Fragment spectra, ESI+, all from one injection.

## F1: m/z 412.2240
116.0708 : 40 (C5H10NO2+)
120.0810 : 999
121.0843 : 52
265.1552 : 146 (C14H21N2O3+ (loss of C9H9NO))
267.1497 : 681 (C17H19N2O+ (loss of C6H11NO3))
268.1533 : 88
295.1447 : 80 (C18H19N2O2+ (loss of C5H11NO2))
ID: [M+H]+ of C23H29N3O4; probably Phe-Phe-Val, CC(C)C(NC(=O)C(Cc1ccccc1)NC(=O)C(N)Cc1ccccc1)C(=O)O or a near isomer. Likely class: Carboxylic acids and derivatives. Estimated probability 0.72. It comes off at 3.3 min.
Structure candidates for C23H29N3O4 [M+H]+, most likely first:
72% Phe-Phe-Val, CC(C)C(NC(=O)C(Cc1ccccc1)NC(=O)C(N)Cc1ccccc1)C(=O)O
28% other

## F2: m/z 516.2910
116.0708 : 425 (C5H10NO2+)
120.0809 : 59
129.1024 : 75
148.0607 : 72 (C5H10NO4+)
175.1192 : 224
182.1180 : 90 (C10H16NO2+)
189.0761 : 592 (C8H13O5+)
212.0922 : 281 (C10H14NO4+)
215.1396 : 500 (C10H19N2O3+)
228.1234 : 66 (C11H18NO4+)
229.1554 : 125 (C11H21N2O3+)
239.1031 : 213 (C11H15N2O4+)
240.1240 : 87 (C12H18NO4+)
242.1391 : 70 (C12H20NO4+)
256.1548 : 480 (C13H22NO4+)
268.1187 : 139 (C13H18NO5+)
270.1340 : 58 (C13H20NO5+)
274.1654 : 176 (C13H24NO5+)
279.1709 : 116 (C15H23N2O3+)
284.1495 : 77 (C14H22NO5+)
286.1291 : 999 (C13H20NO6+)
287.1329 : 82
288.1447 : 181 (C13H22NO6+)
302.1605 : 770 (C14H24NO6+)
303.1642 : 82
325.1764 : 347 (C16H25N2O5+ (loss of C8H17NO4))
353.2079 : 207 (C18H29N2O5+ (loss of C6H13NO4))
373.2337 : 61 (C18H33N2O6+ (loss of C6H9NO3))
381.2029 : 254 (C19H29N2O6+ (loss of C5H13NO3))
382.2058 : 62
383.2197 : 118 (C22H29N3O3+•)
401.2295 : 58 (C19H33N2O7+ (loss of C5H9NO2))
401.2878 : 218
402.2898 : 91
424.2450 : 154 (C21H34N3O6+ (loss of C3H8O3))
498.2812 : 99 (C24H40N3O8+ (loss of H2O))
ID: C24H42N3O9+; most likely C24H41N3O9 as [M+H]+. No structure assigned. A better scan would help confirm this. Estimated probability 0.70. It comes off at 3.3 min.

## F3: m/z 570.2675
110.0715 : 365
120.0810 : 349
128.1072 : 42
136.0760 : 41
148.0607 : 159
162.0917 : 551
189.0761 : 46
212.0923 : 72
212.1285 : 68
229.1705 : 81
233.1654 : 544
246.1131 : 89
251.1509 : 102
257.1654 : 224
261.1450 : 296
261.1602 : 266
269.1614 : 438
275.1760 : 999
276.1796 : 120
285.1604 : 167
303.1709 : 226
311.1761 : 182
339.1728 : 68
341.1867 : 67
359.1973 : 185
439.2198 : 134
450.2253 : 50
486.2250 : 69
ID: Low-mass fragments fit 148.0607 C5H10NO4+, 110.0715 C5H8N3+. Commonly read as 110.0715 (histidine immonium), though other structures fit. It comes off at 3.3 min.

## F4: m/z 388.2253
104.0530 : 42
116.0709 : 51 (C5H10NO2+)
120.0810 : 425
132.0810 : 416 (C9H10N+)
134.0965 : 53 (C9H12N+)
150.0586 : 77
166.0864 : 44 (C9H12NO2+)
168.1023 : 48 (C9H14NO2+)
182.1179 : 61 (C10H16NO2+)
188.0711 : 55 (C11H10NO2+)
201.1389 : 999 (C13H17N2+ (loss of C8H13NO4))
202.1425 : 82
212.0921 : 235 (C10H14NO4+ (loss of C11H16N2))
226.1079 : 137 (C11H16NO4+ (loss of C10H14N2))
229.1189 : 61 (C10H17N2O4+ (loss of C11H13N))
229.1341 : 438 (C14H17N2O+ (loss of C7H13NO3))
230.1379 : 44
257.1290 : 566 (C15H17N2O2+ (loss of C6H13NO2))
258.1324 : 61
291.1709 : 595 (C16H23N2O3+ (loss of C5H7NO))
292.1747 : 67
295.1295 : 47
307.1662 : 48 (C16H23N2O4+ (loss of C5H7N))
311.1611 : 49
325.1765 : 79
343.1303 : 40
344.1972 : 51 (C19H26N3O3+ (loss of C2H4O))
388.2240 : 206 (precursor)
ID: C21H30N3O4+; most likely C21H29N3O4 as [M+H]+. No structure assigned. Estimated probability 0.84. It comes off at 3.4 min.

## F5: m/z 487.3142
114.0550 : 50 (C5H8NO2+)
120.0809 : 45
129.1024 : 628
130.0863 : 103 (C6H12NO2+)
132.1020 : 93 (C6H14NO2+)
147.1130 : 340 (C6H15N2O2+)
166.0865 : 43 (C9H12NO2+)
182.1180 : 158 (C10H16NO2+)
197.1290 : 47 (C10H17N2O2+)
200.1285 : 91 (C10H18NO3+)
212.0921 : 135 (C10H14NO4+)
213.0955 : 54
215.1394 : 397 (C10H19N2O3+)
225.1239 : 428 (C11H17N2O3+)
227.1396 : 110 (C11H19N2O3+)
228.1236 : 947 (C11H18NO4+)
229.1272 : 51
229.1551 : 79 (C11H21N2O3+)
242.1870 : 67 (C12H24N3O2+)
243.1344 : 999 (C11H19N2O4+)
243.1710 : 52 (C12H23N2O3+)
244.0822 : 135 (C10H14NO6+)
244.1383 : 92
245.1865 : 445 (C12H25N2O3+)
246.1899 : 54
260.1974 : 398 (C12H26N3O3+)
269.1612 : 49 (C12H21N4O3+)
279.1709 : 55 (C15H23N2O3+)
293.1863 : 50 (C16H25N2O3+ (loss of C7H18N2O4))
328.2234 : 52 (C16H30N3O4+ (loss of C7H13NO3))
338.2075 : 79 (C17H28N3O4+ (loss of C6H15NO3))
341.2079 : 116 (C17H29N2O5+ (loss of C6H14N2O2))
356.2187 : 349 (C17H30N3O5+ (loss of C6H13NO2))
374.2293 : 111 (C17H32N3O6+ (loss of C6H11NO))
426.2719 : 54
487.3139 : 898 (precursor)
ID: Ion formula probably C23H43N4O7+. A better scan would help confirm this. Estimated probability 0.73. It comes off at 3.4 min.

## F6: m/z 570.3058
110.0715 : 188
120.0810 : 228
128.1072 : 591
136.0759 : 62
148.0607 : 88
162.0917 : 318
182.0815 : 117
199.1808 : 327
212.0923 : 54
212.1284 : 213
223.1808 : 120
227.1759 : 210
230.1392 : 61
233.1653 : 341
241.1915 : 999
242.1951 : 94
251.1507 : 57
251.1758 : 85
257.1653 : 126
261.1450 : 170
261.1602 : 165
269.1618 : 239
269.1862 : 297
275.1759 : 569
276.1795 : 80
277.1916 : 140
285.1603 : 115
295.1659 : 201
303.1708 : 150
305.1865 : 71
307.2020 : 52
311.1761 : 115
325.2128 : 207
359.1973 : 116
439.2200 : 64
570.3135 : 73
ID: Formula candidates: C26H45N5O7P+ (100% of fragment height). Low-mass fragments fit 148.0607 C5H10NO4+, 136.0759 C8H10NO+, 128.1072 C7H14NO+, 110.0715 C5H8N3+. Commonly read as 110.0715 (histidine immonium), though other structures fit. It comes off at 3.4 min.

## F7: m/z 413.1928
116.0708 : 115 (C5H10NO2+)
120.0810 : 999
121.0843 : 120
212.0925 : 41 (C10H14NO4+)
219.1497 : 72 (C13H19N2O+ (loss of C6H10O7))
229.1552 : 117 (C11H21N2O3+ (loss of C8H8O5))
252.1235 : 610 (C13H18NO4+ (loss of C6H11NO4))
253.1187 : 48 (C12H17N2O4+ (loss of C7H12O4))
254.1028 : 299 (C12H16NO5+ (loss of C7H13NO3))
265.1553 : 122 (C14H21N2O3+ (loss of C5H8O5))
267.1497 : 530 (C17H19N2O+ (loss of C2H10O7))
268.1532 : 161
270.1342 : 445 (C13H20NO5+ (loss of C6H9NO3))
282.0978 : 174 (C13H16NO6+ (loss of C6H13NO2))
283.1292 : 104 (C13H19N2O5+ (loss of C6H10O3))
295.1444 : 50 (C18H19N2O2+ (loss of CH10O6))
298.1291 : 559 (C14H20NO6+ (loss of C5H9NO2))
299.1327 : 54
325.1765 : 339 (C16H25N2O5+ (loss of C3H4O3))
367.1871 : 768 (C18H27N2O6+ (loss of CH2O2))
368.1904 : 93
413.1935 : 68 (precursor)
ID: C19H29N2O8+; most likely C19H28N2O8 as [M+H]+. No structure assigned. A better scan would help confirm this. Estimated probability 0.71. It comes off at 3.4 min.

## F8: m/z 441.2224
116.0708 : 87 (C5H10NO2+)
120.0810 : 198
128.1072 : 274 (C7H14NO+)
132.1022 : 47 (C6H14NO2+)
162.0917 : 559 (C10H12NO+)
166.0865 : 46 (C9H12NO2+)
168.1022 : 47 (C9H14NO2+)
183.1496 : 365 (C10H19N2O+)
184.0972 : 127 (C9H14NO3+)
200.1285 : 71 (C10H18NO3+)
211.1445 : 368 (C11H19N2O2+)
212.0921 : 999 (C10H14NO4+)
213.0956 : 96
215.1396 : 95 (C10H19N2O3+)
228.1236 : 205 (C11H18NO4+)
229.1552 : 131 (C11H21N2O3+)
230.1588 : 51
231.1708 : 105 (C11H23N2O3+)
275.1759 : 104 (C16H23N2O2+ (loss of C5H10O6))
279.1709 : 188 (C15H23N2O3+ (loss of C6H10O5))
282.0977 : 59 (C13H16NO6+ (loss of C8H17NO2))
310.2131 : 78
311.1607 : 322 (C15H23N2O5+ (loss of C6H10O3))
321.1816 : 424 (C17H25N2O4+ (loss of C4H8O4))
322.1848 : 72
325.1764 : 571 (C16H25N2O5+ (loss of C5H8O3))
357.1815 : 185 (C20H25N2O4+ (loss of CH8O4))
ID: C21H33N2O8+; most likely C21H32N2O8 as [M+H]+. No structure assigned. Estimated probability 0.86. It comes off at 3.4 min.

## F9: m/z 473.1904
120.0810 : 27
132.1021 : 16 (C6H14NO2+)
182.1180 : 16 (C10H16NO2+)
183.1492 : 16 (C10H19N2O+)
184.0973 : 16 (C9H14NO3+)
212.0921 : 46 (C10H14NO4+)
217.1341 : 63 (C13H17N2O+)
228.1237 : 45 (C11H18NO4+)
229.1552 : 274 (C11H21N2O3+)
230.1590 : 14
245.1289 : 45 (C14H17N2O2+)
269.1502 : 21 (C13H21N2O4+)
308.1109 : 18 (C13H19NNaO6+ (loss of C9H11NO2))
313.1396 : 17 (C14H21N2O6+ (loss of C8H9NaO2))
326.1217 : 332 (C13H21NNaO7+ (loss of C9H9NO))
327.1249 : 26
358.1751 : 14
360.1919 : 24
376.2247 : 26
473.1904 : 999 (precursor)
ID: C22H30N2NaO8+; most likely C22H30N2O8 as [M+Na]+. No structure assigned. Another ion of the same compound would help confirm this. Estimated probability 0.73. It comes off at 3.5 min.

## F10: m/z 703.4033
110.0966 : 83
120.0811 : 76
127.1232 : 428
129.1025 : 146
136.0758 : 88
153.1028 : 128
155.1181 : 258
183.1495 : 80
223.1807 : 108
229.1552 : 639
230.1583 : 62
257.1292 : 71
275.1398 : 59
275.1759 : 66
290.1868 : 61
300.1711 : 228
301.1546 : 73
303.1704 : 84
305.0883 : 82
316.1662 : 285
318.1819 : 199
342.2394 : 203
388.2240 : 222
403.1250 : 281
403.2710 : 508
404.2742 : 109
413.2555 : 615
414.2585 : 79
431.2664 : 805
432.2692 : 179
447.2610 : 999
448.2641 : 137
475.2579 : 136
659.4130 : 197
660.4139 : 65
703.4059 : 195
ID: Precursor loses CO2 to 659.4130. Low-mass fragments fit 155.1181 C8H15N2O+, 153.1028 C8H13N2O+, 136.0758 C8H10NO+, 127.1232 C7H15N2+, 110.0966 C7H12N+. It comes off at 3.5 min.

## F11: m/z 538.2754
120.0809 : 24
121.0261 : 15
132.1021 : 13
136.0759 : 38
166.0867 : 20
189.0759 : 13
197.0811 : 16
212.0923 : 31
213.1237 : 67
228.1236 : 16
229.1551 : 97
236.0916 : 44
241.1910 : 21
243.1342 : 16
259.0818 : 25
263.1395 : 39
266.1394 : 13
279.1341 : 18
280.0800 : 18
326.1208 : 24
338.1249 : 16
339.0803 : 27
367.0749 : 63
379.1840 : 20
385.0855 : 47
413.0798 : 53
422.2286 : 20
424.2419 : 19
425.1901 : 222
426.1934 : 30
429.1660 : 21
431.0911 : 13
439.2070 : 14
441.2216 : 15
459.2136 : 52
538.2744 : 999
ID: Ion formula probably C26H40N3O9+. A better scan would help confirm this. It comes off at 3.5 min.

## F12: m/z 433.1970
120.0810 : 621
132.1022 : 92 (C6H14NO2+)
143.0706 : 304 (C7H11O3+)
166.0865 : 381 (C9H12NO2+)
168.1024 : 81 (C9H14NO2+)
171.0655 : 819 (C8H11O4+)
177.1026 : 128 (C10H13N2O+)
182.1178 : 368 (C10H16NO2+)
184.0972 : 221 (C9H14NO3+)
189.0760 : 354 (C8H13O5+)
189.1238 : 120 (C8H17N2O3+)
200.1285 : 89 (C10H18NO3+)
211.1082 : 471 (C10H15N2O3+)
212.0924 : 177 (C10H14NO4+)
214.1077 : 271 (C10H16NO4+)
222.0403 : 300 (C10H8NO5+)
223.1082 : 122 (C11H15N2O3+)
228.1236 : 542 (C11H18NO4+)
229.1273 : 84
240.1235 : 881 (C12H18NO4+ (loss of C10H11NO3))
241.1266 : 108
245.0925 : 125 (C13H13N2O3+ (loss of C9H16O4))
246.0801 : 93
256.1188 : 181 (C12H18NO5+ (loss of C10H11NO2))
256.1549 : 321 (C13H22NO4+ (loss of C9H7NO3))
260.0924 : 122 (C14H14NO4+ (loss of C8H15NO3))
263.1394 : 202 (C14H19N2O3+ (loss of C8H10O4))
268.1185 : 315 (C13H18NO5+ (loss of C9H11NO2))
269.1140 : 98 (C12H17N2O5+ (loss of C10H12O2))
270.1339 : 130 (C13H20NO5+ (loss of C9H9NO2))
286.1288 : 102 (C13H20NO6+ (loss of C9H9NO))
343.1296 : 211 (C18H19N2O5+ (loss of C4H10O2))
359.1609 : 999 (C19H23N2O5+ (loss of C3H6O2))
360.1640 : 96
387.1191 : 374
433.1978 : 687 (precursor)
ID: C22H29N2O7+; most likely C22H28N2O7 as [M+H]+. No structure assigned. Estimated probability 0.72. It comes off at 3.5 min.

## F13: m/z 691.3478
116.0709 : 74 (C5H10NO2+)
173.1288 : 93 (C8H17N2O2+)
201.1237 : 230 (C9H17N2O3+)
213.1238 : 999 (C10H17N2O3+)
214.1277 : 54
229.1553 : 62 (C11H21N2O3+)
245.1289 : 62 (C14H17N2O2+)
251.1218 : 57 (C13H19N2OS+)
278.1501 : 56 (C14H20N3O3+)
280.1663 : 55 (C14H22N3O3+)
287.1425 : 45
296.1616 : 51 (C14H22N3O4+)
298.1766 : 52 (C14H24N3O4+)
332.1643 : 139
351.2036 : 55 (C17H27N4O4+)
367.2344 : 51
395.2299 : 65 (C19H31N4O5+)
691.3512 : 207 (precursor)
ID: C33H51N6O8S+; most likely C33H50N6O8S as [M+H]+. No structure assigned. Estimated probability 0.85. It comes off at 3.5 min.
Structure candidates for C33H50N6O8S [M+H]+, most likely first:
15% CSCCC(NC(=O)C(NC(=O)C(N)C(C)O)C(C)C)C(=O)NC(Cc1ccccc1)C(=O)N1CCCC1C(=O)N1CCCC1C(=O)O (in silico)
85% other

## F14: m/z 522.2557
110.0715 : 544 (C5H8N3+)
120.0810 : 269
129.1025 : 199
147.1131 : 134 (C6H15N2O2+)
164.1075 : 125 (C10H14NO+)
166.0615 : 205 (C7H8N3O2+)
166.0864 : 87 (C9H12NO2+)
182.1180 : 138 (C10H16NO2+)
189.0760 : 149 (C8H13O5+)
197.0811 : 115 (C10H13O4+)
211.1085 : 105 (C10H15N2O3+)
212.0922 : 106 (C10H14NO4+)
225.1239 : 90 (C11H17N2O3+)
234.1241 : 687 (C12H16N3O2+)
259.0818 : 282
260.1974 : 123 (C12H26N3O3+)
262.1081 : 130
263.1395 : 92 (C14H19N2O3+)
269.1613 : 292 (C12H21N4O3+)
273.1715 : 323 (C15H21N4O+)
279.1465 : 104
301.1667 : 253 (C16H21N4O2+)
319.1772 : 999 (C16H23N4O3+)
320.1805 : 101
329.1616 : 339 (C17H21N4O3+ (loss of C7H15NO5))
347.1721 : 850 (C17H23N4O4+ (loss of C7H13NO4))
348.1764 : 105
359.1608 : 159 (C19H23N2O5+ (loss of C5H13N3O3))
363.1671 : 299 (C17H23N4O5+ (loss of C7H13NO3))
365.1828 : 240 (C17H25N4O5+ (loss of C7H11NO3))
391.1622 : 244 (C18H23N4O6+ (loss of C6H13NO2))
415.1184 : 99
459.2139 : 86
460.2554 : 213 (C23H34N5O5+ (loss of CH2O3))
478.2667 : 292 (C23H36N5O6+ (loss of CO2))
522.2559 : 248 (precursor)
ID: Ion formula probably C24H36N5O8+. The call may need more than this one scan. Estimated probability 0.54. It comes off at 3.5 min.

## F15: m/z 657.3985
197.1288 : 43 (C10H17N2O2+)
199.1444 : 77 (C10H19N2O2+)
263.1395 : 298 (C14H19N2O3+)
360.1925 : 999 (C19H26N3O4+)
361.1957 : 124
ID: [M+H]+ of C34H52N6O7; probably CC(C)C(N)C(=O)NC(C(=O)NC(C(=O)N1CCCC1C(=O)N1CCCC1C(=O)NC(Cc1ccccc1)C(=O)O)C(C)C)C(C)C or a near isomer. Estimated probability 0.72. It comes off at 3.5 min.
Structure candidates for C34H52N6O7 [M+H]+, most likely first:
72% CC(C)C(N)C(=O)NC(C(=O)NC(C(=O)N1CCCC1C(=O)N1CCCC1C(=O)NC(Cc1ccccc1)C(=O)O)C(C)C)C(C)C
28% other

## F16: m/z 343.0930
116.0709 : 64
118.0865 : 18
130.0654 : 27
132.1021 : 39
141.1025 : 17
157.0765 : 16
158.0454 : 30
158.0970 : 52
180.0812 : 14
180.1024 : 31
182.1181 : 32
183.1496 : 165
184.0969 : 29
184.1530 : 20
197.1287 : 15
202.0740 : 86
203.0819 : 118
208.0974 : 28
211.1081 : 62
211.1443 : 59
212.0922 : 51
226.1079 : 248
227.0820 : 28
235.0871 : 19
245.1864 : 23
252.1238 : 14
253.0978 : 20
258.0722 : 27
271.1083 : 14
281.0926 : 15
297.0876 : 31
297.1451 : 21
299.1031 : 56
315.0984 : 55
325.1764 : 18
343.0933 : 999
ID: Likely metal adduct ion. Estimated probability 0.52. It comes off at 3.5 min.

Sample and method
Sample origin: Bacillus sp. BK100
MS platform: Q Exactive
Preparation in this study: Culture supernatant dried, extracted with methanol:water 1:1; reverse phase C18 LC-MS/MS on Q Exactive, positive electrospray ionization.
Medium: R2A
Material: culture supernatant
Extract: methanol-water (1:1)
Method: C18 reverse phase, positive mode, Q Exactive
Strain: Bacillus sp. BK100
Project: Populus trees 153 microbial isolates
Keywords: Populus tree, Plant-microbiome
MassIVE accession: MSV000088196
